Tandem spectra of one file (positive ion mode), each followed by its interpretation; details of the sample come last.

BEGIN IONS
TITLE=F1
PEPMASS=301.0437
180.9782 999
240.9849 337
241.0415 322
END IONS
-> Likely inorganic or metal-containing ion. Elutes at 1096 s.

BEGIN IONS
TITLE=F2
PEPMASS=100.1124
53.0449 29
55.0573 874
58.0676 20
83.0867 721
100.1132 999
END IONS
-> The ion is C6H14N+. Elutes at 1102 s.

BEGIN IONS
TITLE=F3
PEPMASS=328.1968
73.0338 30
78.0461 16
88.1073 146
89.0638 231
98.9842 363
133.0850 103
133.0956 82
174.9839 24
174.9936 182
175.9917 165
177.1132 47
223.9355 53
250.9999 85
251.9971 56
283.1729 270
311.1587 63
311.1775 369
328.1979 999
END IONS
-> Best ion formula, uncertain: C13H30NO8+. This scan alone may not settle the call. Elutes at 1096 s.

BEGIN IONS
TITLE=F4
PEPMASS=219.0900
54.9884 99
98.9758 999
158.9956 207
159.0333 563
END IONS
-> Likely metal adduct ion. Elutes at 1111 s.

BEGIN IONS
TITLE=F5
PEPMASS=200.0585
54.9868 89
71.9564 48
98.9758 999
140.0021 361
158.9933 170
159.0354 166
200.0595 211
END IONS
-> Likely calcium adduct ion: CaC7H14NO3+. Elutes at 1113 s.

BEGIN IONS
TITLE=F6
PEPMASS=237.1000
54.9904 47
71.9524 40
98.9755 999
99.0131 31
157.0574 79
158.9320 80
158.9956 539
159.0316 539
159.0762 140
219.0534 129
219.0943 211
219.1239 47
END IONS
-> Likely calcium adduct ion: CaC9H20NO2Na+. Elutes at 1114 s.

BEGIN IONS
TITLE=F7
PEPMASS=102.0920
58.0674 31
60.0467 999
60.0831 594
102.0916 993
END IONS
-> Best ion formula, uncertain: C5H12NO+. Elutes at 1101 s.

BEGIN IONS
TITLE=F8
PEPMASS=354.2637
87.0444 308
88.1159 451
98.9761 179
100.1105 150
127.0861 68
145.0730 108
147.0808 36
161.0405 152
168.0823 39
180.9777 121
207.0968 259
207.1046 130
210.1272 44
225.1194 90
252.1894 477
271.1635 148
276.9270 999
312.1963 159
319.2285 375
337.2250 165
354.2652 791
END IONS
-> Neutral losses: H2O + NH3 to 319.2285. By mass alone: 87.0444 C4H7O2+. Formula: undetermined. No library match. Elutes at 1103 s.

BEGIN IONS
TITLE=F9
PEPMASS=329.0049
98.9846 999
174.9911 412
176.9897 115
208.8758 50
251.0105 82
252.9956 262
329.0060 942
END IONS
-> Tentative formulas, best first: C6H11N4O8P2+, score 0.14. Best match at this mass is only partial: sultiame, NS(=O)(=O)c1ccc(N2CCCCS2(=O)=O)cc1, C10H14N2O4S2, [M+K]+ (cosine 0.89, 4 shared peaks). Elutes at 1090 s.

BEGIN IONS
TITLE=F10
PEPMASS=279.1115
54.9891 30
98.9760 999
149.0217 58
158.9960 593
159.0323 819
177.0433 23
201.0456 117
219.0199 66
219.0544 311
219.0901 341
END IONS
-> Likely metal adduct ion. Elutes at 1112 s.

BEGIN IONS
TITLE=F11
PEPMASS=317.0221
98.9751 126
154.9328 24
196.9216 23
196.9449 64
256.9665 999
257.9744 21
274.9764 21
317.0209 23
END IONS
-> Likely inorganic or metal-containing ion. Elutes at 1114 s.

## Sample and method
Run type: standard
Method: QTOF positive mode
Material: lipid standards
Project: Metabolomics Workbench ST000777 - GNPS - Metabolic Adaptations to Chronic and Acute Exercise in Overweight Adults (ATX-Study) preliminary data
